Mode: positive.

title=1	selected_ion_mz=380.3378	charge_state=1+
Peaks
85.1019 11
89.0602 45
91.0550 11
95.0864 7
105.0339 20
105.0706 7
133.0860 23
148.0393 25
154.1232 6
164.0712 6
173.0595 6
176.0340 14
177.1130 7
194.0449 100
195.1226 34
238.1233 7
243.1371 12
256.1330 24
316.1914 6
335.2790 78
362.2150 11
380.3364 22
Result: Small ions: 154.1232 C9H16NO+, 133.0860 C6H13O3+, 105.0706 C8H9+, 89.0602 C4H9O2+. Often a marker: 133.0860 (polyethylene glycol unit), 89.0602 (polyethylene glycol unit); isomers are possible. No confident formula. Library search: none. It comes off at 402 s.

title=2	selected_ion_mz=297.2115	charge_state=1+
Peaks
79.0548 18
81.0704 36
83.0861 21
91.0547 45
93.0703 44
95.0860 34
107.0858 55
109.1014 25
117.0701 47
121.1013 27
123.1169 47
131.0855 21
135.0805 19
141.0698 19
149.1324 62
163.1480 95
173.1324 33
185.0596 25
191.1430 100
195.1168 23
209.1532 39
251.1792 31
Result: Small ions: 107.0858 C8H11+, 95.0860 C7H11+, 93.0703 C7H9+, 91.0547 C7H7+, 83.0861 C6H11+, 81.0704 C6H9+, 79.0548 C6H7+. Often a marker: 91.0547 (benzyl or tropylium); isomers are possible. No confident formula. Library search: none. It comes off at 402 s.

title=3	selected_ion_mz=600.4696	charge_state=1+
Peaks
85.1018 5 "C6H13+"
87.0444 7 "C4H7O2+"
89.0602 100 "C4H9O2+"
133.0860 76 "C6H13O3+"
177.1122 25 "C8H17O4+"
221.1382 5 "C10H21O5+"
327.2032 4
415.2538 33 "C18H39O10+"
Result: Likely Polidocanol, CCCCCCCCCCCCOCCOCCOCCOCCOCCOCCOCCOCCOCCO or a close isomer (C30H62O10, [M+NH4]+). Class: Organooxygen compounds. It comes off at 409 s.
Ranked candidates for C30H62O10 [M+NH4]+: Polidocanol, CCCCCCCCCCCCOCCOCCOCCOCCOCCOCCOCCOCCOCCO, p=0.86; none of these, p=0.14

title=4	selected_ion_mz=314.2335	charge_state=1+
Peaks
81.0704 16 "C6H9+"
83.0860 13 "C6H11+"
95.0860 16 "C7H11+"
105.0702 100 "C8H9+"
106.0735 34
107.0860 14 "C8H11+"
109.1014 20 "C8H13+"
123.1169 17 "C9H15+"
126.0374 42
135.1171 13 "C10H15+"
146.0604 17
149.1327 20 "C11H17+"
163.1480 16 "C12H19+"
189.1278 12
191.1429 26
197.1537 15 "C12H21O2+"
209.1538 41 "C13H21O2+"
225.1479 50 "C13H21O3+ (C4H11NO lost)"
251.2006 12 "C16H27O2+ (CH5NO2 lost)"
268.1334 12
273.1427 24
296.1656 12
Result: Likely formula C17H28O4 ([M+NH4]+, ion C17H32NO4+). This scan alone may not settle the call. It comes off at 389 s.

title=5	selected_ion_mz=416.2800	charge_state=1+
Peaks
81.0706 6 "C6H9+"
85.0654 7 "C5H9O+"
95.0862 9 "C7H11+"
107.0860 7 "C8H11+"
109.1018 6 "C8H13+"
111.0446 6 "C6H7O2+"
121.1017 7 "C9H13+"
123.1174 10 "C9H15+"
149.1324 13 "C11H17+"
163.1481 26 "C12H19+"
173.1323 6 "C13H17+"
182.0817 7 "C9H12NO3+"
191.1431 30 "C13H19O+"
209.1532 43 "C13H21O2+"
212.0711 10 "C13H10NO2+"
219.1743 68 "C15H23O+"
220.1777 100
243.1022 9 "C15H15O3+"
310.1799 14
328.1910 13 "C20H26NO3+ (C5H12O lost)"
371.2228 6 "C23H31O4+ (C2H7N lost)"
398.2716 8
Result: Ion formula probably C25H38NO4+. This scan alone may not settle the call. It comes off at 410 s.

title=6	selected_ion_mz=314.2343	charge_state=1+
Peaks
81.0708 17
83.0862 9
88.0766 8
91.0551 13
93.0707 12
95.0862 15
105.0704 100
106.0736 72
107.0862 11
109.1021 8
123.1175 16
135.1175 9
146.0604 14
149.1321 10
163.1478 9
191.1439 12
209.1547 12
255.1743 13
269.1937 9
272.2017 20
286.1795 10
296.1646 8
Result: Small ions: 163.1478 C12H19+, 149.1321 C11H17+, 135.1175 C10H15+, 123.1175 C9H15+, 107.0862 C8H11+, 105.0704 C8H9+, 95.0862 C7H11+, 83.0862 C6H11+. No confident formula. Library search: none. It comes off at 395 s.

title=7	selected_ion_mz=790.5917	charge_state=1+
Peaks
87.0448 5 "C4H7O2+"
97.0657 4 "C6H9O+"
99.0810 9 "C6H11O+"
101.0967 7 "C6H13O+"
115.0757 23 "C6H11O2+"
117.0913 100 "C6H13O2+"
157.1228 5 "C9H17O2+"
175.1329 42 "C9H19O3+"
233.1752 15 "C12H25O4+"
Result: [M+NH4]+ of C39H80O14, probably CC(O)COC(C)COC(C)COC(C)COC(C)COC(C)COC(C)COC(C)COC(C)COC(C)COC(C)COC(C)COC(C)CO. It comes off at 394 s.
Ranked candidates for C39H80O14 [M+NH4]+: CC(O)COC(C)COC(C)COC(C)COC(C)COC(C)COC(C)COC(C)COC(C)COC(C)COC(C)COC(C)COC(C)CO, p=0.76; none of these, p=0.24

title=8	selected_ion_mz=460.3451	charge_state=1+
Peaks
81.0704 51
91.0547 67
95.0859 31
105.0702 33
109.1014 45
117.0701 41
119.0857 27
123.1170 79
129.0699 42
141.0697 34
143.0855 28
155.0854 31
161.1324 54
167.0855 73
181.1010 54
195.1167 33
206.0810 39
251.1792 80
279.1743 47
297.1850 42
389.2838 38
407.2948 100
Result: Small ions: 161.1324 C12H17+, 155.0854 C12H11+, 143.0855 C11H11+, 141.0697 C11H9+, 129.0699 C10H9+, 123.1170 C9H15+, 119.0857 C9H11+, 117.0701 C9H9+, 109.1014 C8H13+, 105.0702 C8H9+, 95.0859 C7H11+, 91.0547 C7H7+, 81.0704 C6H9+. Often a marker: 91.0547 (benzyl or tropylium); isomers are possible. No confident formula. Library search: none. It comes off at 411 s.

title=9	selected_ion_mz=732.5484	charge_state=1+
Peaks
81.0707 4 "C6H9+"
83.0496 5 "C5H7O+"
87.0443 5 "C4H7O2+"
99.0808 7 "C6H11O+"
101.0964 6 "C6H13O+"
105.0339 12 "C7H5O+"
115.0756 26 "C6H11O2+"
117.0913 100 "C6H13O2+"
175.1330 45 "C9H19O3+"
223.0968 4 "C12H15O4+"
232.1320 4
233.1755 16 "C12H25O4+"
327.1226 6
Result: [M+NH4]+ of C36H74O13, probably PPG (12), CC(O)COC(C)COC(C)COC(C)COC(C)COC(C)COC(C)COC(C)COC(C)COC(C)COC(C)COC(C)CO. Class: Organooxygen compounds. It comes off at 389 s.
Ranked candidates for C36H74O13 [M+NH4]+: PPG (12), CC(O)COC(C)COC(C)COC(C)COC(C)COC(C)COC(C)COC(C)COC(C)COC(C)COC(C)COC(C)CO, p=0.87; none of these, p=0.13

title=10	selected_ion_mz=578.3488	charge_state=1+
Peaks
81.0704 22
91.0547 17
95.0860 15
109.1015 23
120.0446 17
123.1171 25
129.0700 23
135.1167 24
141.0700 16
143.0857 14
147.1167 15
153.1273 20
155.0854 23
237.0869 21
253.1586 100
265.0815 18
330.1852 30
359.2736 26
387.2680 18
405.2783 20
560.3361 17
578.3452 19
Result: Tentative formulas, best first: C35H48NO6+, score 0.81. Assuming C35H48NO6+: main product ions: 560.3361 C35H46NO5+, 405.2783 C28H37O2+, 387.2680 C28H35O+, 359.2736 C27H35+, 330.1852 C23H24NO+, 253.1586 C18H21O+, 155.0854 C12H11+, 153.1273 C10H17O+, 147.1167 C11H15+, 143.0857 C11H11+, 141.0700 C11H9+, 135.1167 C10H15+, 129.0700 C10H9+, 123.1171 C9H15+, 120.0446 C7H6NO+, 109.1015 C8H13+, 95.0860 C7H11+, 91.0547 C7H7+, 81.0704 C6H9+. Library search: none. It comes off at 413 s.

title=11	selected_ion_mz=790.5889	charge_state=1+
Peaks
97.0653 6 "C6H9O+"
99.0808 10 "C6H11O+"
101.0965 7 "C6H13O+"
115.0756 27 "C6H11O2+"
117.0912 100 "C6H13O2+"
159.1382 6 "C9H19O2+"
175.1328 43 "C9H19O3+"
233.1750 16 "C12H25O4+"
306.2813 5
Result: [M+NH4]+ of C39H80O14, probably CC(O)COC(C)COC(C)COC(C)COC(C)COC(C)COC(C)COC(C)COC(C)COC(C)COC(C)COC(C)COC(C)CO. Class: Organooxygen compounds. It comes off at 395 s.
Ranked candidates for C39H80O14 [M+NH4]+: CC(O)COC(C)COC(C)COC(C)COC(C)COC(C)COC(C)COC(C)COC(C)COC(C)COC(C)COC(C)COC(C)CO, p=0.75; none of these, p=0.25

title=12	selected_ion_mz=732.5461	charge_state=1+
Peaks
99.0810 7 "C6H11O+"
101.0966 5 "C6H13O+"
115.0757 18 "C6H11O2+"
117.0913 100 "C6H13O2+"
175.1330 42 "C9H19O3+"
233.1747 14 "C12H25O4+"
Result: [M+NH4]+ of C36H74O13, probably PPG (12), CC(O)COC(C)COC(C)COC(C)COC(C)COC(C)COC(C)COC(C)COC(C)COC(C)COC(C)COC(C)CO. Class: Organooxygen compounds. It comes off at 384 s.
Ranked candidates for C36H74O13 [M+NH4]+: PPG (12), CC(O)COC(C)COC(C)COC(C)COC(C)COC(C)COC(C)COC(C)COC(C)COC(C)COC(C)COC(C)CO, p=0.89; none of these, p=0.11

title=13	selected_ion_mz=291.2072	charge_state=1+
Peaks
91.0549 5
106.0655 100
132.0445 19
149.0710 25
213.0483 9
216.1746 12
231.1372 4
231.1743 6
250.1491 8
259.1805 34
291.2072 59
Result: Precursor loses CH4O to 259.1805, C2H5NO2 to 216.1746. Small ions: 106.0655 C7H8N+. Tentative formulas, best first: C17H27N2O2+, score 0.21. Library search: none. It comes off at 391 s.

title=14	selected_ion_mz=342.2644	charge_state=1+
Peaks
81.0704 9 "C6H9+"
88.0762 40 "C4H10NO+"
91.0546 23 "C7H7+"
95.0859 9 "C7H11+"
105.0702 9 "C8H9+"
106.0867 100 "C4H12NO2+"
117.0705 8 "C9H9+"
119.0860 6 "C9H11+"
120.0444 21 "C7H6NO+"
138.0548 10 "C7H8NO2+"
163.1481 10 "C12H19+"
167.0855 12 "C13H11+"
195.0799 16
205.1587 8
209.1533 14 "C13H21O2+"
213.2405 6
281.2470 14 "C18H33O2+ (CH3NO2 lost)"
283.2057 8
301.1766 7
306.1847 6
307.1690 35
324.1942 12
Result: Ion formula probably C19H36NO4+. It comes off at 405 s.

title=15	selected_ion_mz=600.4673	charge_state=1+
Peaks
87.0446 5 "C4H7O2+"
89.0602 100 "C4H9O2+"
133.0860 74 "C6H13O3+"
177.1122 23 "C8H17O4+"
221.1384 5 "C10H21O5+"
415.2539 32 "C18H39O10+"
Result: Likely Polidocanol, CCCCCCCCCCCCOCCOCCOCCOCCOCCOCCOCCOCCOCCO or a close isomer (C30H62O10, [M+NH4]+). It comes off at 406 s.
Ranked candidates for C30H62O10 [M+NH4]+: Polidocanol, CCCCCCCCCCCCOCCOCCOCCOCCOCCOCCOCCOCCOCCO, p=0.86; none of these, p=0.14

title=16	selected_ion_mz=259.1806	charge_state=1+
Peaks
106.0655 5 "C7H8N+"
117.0701 8 "C9H9+"
129.0700 100 "C10H9+"
143.0856 18 "C11H11+"
157.1012 6 "C12H13+"
199.1481 19 "C15H19+ (CH4N2O lost)"
216.1746 65 "C15H22N+ (HNCO lost)"
259.1804 73 "C16H23N2O+ precursor"
Result: Ion formula probably C16H23N2O+. It comes off at 387 s.

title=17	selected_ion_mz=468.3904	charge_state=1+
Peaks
85.1017 4 "C6H13+"
89.0602 100
133.0860 66
177.1122 22
195.1229 4 "C8H19O5+"
197.1537 9 "C12H21O2+"
225.1484 24 "C13H21O3+"
239.1487 4 "C10H23O6+"
283.1750 76 "C12H27O7+"
Result: Likely formula C24H50O7 ([M+NH4]+, ion C24H54NO7+). Class: Organooxygen compounds. It comes off at 409 s.
Ranked candidates for C24H50O7 [M+NH4]+: Hexaethylene glycol monododecyl ether, CCCCCCCCCCCCOCCOCCOCCOCCOCCOCCO, p=0.38; CCCCCCCCCCC(C)OCCOCCOCCOCCOCCOCCO (in silico), p=0.05; none of these, p=0.57

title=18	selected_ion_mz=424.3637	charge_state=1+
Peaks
85.1018 6 "C6H13+"
89.0602 100
99.0444 76 "C5H7O2+"
133.0859 75
151.0967 6 "C6H15O4+"
177.1122 12
195.1223 7 "C8H19O5+"
239.1487 100 "C10H23O6+"
Result: [M+NH4]+ of C22H46O6; a weak lead is Laureth-5, CCCCCCCCCCCCOCCOCCOCCOCCOCCO or something close to it. Class: Organooxygen compounds. It comes off at 410 s.
Ranked candidates for C22H46O6 [M+NH4]+: Laureth-5, CCCCCCCCCCCCOCCOCCOCCOCCOCCO, p=0.67; CCCCCCCCCCC(C)OCCOCCOCCOCCOCCO, p=0.06; none of these, p=0.27

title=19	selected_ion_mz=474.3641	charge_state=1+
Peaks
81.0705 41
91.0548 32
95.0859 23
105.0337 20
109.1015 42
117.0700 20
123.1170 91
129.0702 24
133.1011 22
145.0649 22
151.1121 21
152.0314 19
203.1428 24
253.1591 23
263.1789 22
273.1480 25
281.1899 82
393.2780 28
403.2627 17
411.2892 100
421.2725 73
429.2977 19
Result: Small ions: 151.1121 C10H15O+, 133.1011 C10H13+, 129.0702 C10H9+, 123.1170 C9H15+, 117.0700 C9H9+, 109.1015 C8H13+, 95.0859 C7H11+, 91.0548 C7H7+, 81.0705 C6H9+. Often a marker: 91.0548 (benzyl or tropylium); isomers are possible. No confident formula. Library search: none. It comes off at 412 s.

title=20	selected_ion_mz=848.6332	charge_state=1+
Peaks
87.0447 5 "C4H7O2+"
97.0656 5 "C6H9O+"
99.0809 9 "C6H11O+"
101.0969 5 "C6H13O+"
115.0757 24 "C6H11O2+"
117.0913 100 "C6H13O2+"
157.1224 5 "C9H17O2+"
175.1331 44 "C9H19O3+"
233.1747 15 "C12H25O4+"
291.2180 5 "C15H31O5+"
Result: [M+NH4]+ of C42H86O15, probably CC(O)COC(C)COC(C)COC(C)COC(C)COC(C)COC(C)COC(C)COC(C)COC(C)COC(C)COC(C)COC(C)COC(C)CO. Class: Organooxygen compounds. It comes off at 400 s.
Ranked candidates for C42H86O15 [M+NH4]+: CC(O)COC(C)COC(C)COC(C)COC(C)COC(C)COC(C)COC(C)COC(C)COC(C)COC(C)COC(C)COC(C)COC(C)CO, p=0.78; none of these, p=0.22

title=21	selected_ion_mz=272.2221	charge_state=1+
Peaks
79.0549 5 "C6H7+"
81.0705 11 "C6H9+"
83.0859 7 "C6H11+"
93.0705 12 "C7H9+"
95.0860 10 "C7H11+"
107.0858 12 "C8H11+"
109.1017 7 "C8H13+"
121.1014 6 "C9H13+"
123.1167 13 "C9H15+"
125.0596 6 "C7H9O2+"
131.0856 6 "C10H11+"
135.1173 5 "C10H15+"
139.0755 7 "C8H11O2+"
149.1326 28 "C11H17+"
153.0912 7
163.1479 35 "C12H19+"
171.0678 6
173.1328 10 "C13H17+ (C2H13NO3 lost)"
184.0759 11
191.1430 43 "C13H19O+ (C2H11NO2 lost)"
209.1537 51 "C13H21O2+ (C2H9NO lost)"
254.1539 100
Result: Likely formula C15H26O3 ([M+NH4]+, ion C15H30NO3+). It comes off at 399 s.

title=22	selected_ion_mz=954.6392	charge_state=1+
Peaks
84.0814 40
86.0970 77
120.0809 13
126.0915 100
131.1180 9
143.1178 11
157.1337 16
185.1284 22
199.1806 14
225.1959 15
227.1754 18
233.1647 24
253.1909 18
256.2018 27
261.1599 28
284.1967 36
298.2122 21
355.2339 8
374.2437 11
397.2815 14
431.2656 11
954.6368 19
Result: Small ions: 157.1337 C8H17N2O+, 143.1178 C7H15N2O+, 131.1180 C6H15N2O+, 126.0915 C7H12NO+, 120.0809 C8H10N+, 86.0970 C5H12N+, 84.0814 C5H10N+. Often a marker: 86.0970 (leucine or isoleucine immonium), 84.0814 (lysine or pipecolate immonium); isomers are possible. No confident formula. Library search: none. It comes off at 387 s.

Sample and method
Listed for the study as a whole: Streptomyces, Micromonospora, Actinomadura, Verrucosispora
MS platform: Q Exactive
Study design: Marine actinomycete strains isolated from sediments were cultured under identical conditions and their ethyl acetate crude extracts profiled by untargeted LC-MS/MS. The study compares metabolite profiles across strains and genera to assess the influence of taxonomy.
Sample: method: Q Exactive, C18, positive mode; extract: ethyl acetate; medium: medium A1; strain: PTE-036; time: 7 days; material: bacterial culture crude extract
Project: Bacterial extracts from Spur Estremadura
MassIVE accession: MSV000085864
